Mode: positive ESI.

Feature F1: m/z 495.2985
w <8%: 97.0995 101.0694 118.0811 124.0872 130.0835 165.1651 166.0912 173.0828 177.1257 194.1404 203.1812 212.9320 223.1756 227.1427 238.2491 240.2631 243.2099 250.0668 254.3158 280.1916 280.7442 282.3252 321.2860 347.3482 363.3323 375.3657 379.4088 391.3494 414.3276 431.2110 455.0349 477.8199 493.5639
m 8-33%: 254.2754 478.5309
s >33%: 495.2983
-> Tentative composition C29H45NaO3P+. Another ion of the same compound would help confirm this. tR 9.9 min.

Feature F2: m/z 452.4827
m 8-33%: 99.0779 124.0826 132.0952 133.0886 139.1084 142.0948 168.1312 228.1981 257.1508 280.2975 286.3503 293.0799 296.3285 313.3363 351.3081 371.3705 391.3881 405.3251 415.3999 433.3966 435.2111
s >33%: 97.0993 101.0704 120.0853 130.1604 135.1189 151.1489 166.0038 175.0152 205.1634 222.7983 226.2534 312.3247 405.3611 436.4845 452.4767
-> Tentative composition C30H62NO+. Much of the strong signal is not assigned to this ion. tR 10.6 min.

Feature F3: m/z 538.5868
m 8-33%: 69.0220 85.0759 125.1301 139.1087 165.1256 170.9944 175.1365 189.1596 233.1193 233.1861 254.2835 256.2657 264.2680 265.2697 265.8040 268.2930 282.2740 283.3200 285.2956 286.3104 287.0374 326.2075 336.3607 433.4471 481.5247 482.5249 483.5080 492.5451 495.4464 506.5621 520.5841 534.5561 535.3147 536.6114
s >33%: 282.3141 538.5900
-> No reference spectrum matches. Formula: undetermined. Losses from the precursor: CH4O to 506.5621, C2H6O to 492.5451, C4H8 to 482.5249. By mass alone: 85.0759 C4H9N2+. tR 12.5 min.

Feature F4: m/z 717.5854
w <8%: 84.0850 86.0984 131.0694 [C6H11O3+] 142.9447 197.2299 204.0947 207.0931 211.0595 264.2612 275.1933 303.2020 335.2704 343.2262 368.4466 377.2129 419.2886 449.2950 503.3730 504.3121 574.5067 577.5191 579.5729 605.5380
m 8-33%: 89.0580 133.0852 151.0979 177.1089 185.0749 221.1370 266.1640 354.2210 391.3279 393.2197 503.3040 575.5152 [C34H72O4P+]
s >33%: 184.0726 [C5H15NO4P+]
-> A weak lead: SM 35:1;O2, C40H81N2O6P, [M+H]+. A better scan would help confirm this. tR 8.3 min.

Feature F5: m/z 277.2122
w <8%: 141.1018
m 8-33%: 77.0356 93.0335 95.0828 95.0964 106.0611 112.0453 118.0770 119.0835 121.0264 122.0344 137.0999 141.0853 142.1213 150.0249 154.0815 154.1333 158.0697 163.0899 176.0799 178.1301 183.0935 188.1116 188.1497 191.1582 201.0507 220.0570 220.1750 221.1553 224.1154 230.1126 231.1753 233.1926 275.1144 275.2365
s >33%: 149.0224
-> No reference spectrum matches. Formula: undetermined. By mass alone: 154.1333 C8H16N3+. tR 11.1 min.

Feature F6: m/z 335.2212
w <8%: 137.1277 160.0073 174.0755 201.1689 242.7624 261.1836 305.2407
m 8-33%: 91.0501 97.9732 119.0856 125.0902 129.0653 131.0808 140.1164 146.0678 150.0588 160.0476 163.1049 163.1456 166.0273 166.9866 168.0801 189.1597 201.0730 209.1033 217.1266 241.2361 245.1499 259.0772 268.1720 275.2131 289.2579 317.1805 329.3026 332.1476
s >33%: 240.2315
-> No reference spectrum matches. Formula: undetermined. By mass alone: 131.0808 C5H11N2O2+, 129.0653 C5H9N2O2+, 119.0856 C9H11+. tR 5.5 min.

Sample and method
Organism listed for the study: Pseudomonas aeruginosa group
Instrument: maXis
Sample: material: sputum culture in artificial CF medium; setting: pH 6.5
Project: WinCF pH Experiments
Tags: cystic fibrosis
Repository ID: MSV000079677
